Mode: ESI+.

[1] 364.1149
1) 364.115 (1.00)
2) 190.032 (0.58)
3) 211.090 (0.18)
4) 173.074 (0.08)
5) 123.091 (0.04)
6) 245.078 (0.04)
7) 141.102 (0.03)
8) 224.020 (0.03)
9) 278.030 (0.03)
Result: C17H22N3O2S2+; most likely C17H21N3O2S2 as [M+H]+. No structure assigned.

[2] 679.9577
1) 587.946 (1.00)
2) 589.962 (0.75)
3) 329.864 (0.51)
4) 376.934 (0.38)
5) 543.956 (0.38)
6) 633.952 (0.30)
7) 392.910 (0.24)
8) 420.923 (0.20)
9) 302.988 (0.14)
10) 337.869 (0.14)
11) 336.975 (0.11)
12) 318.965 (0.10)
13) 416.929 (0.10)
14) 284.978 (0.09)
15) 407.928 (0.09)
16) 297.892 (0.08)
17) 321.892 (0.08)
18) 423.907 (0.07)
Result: Reads as inorganic or metal-containing ion.

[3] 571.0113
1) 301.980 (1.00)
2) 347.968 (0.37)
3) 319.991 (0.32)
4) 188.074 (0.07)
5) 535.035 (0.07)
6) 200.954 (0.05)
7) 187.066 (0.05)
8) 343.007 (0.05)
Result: Reads as inorganic or metal-containing ion.
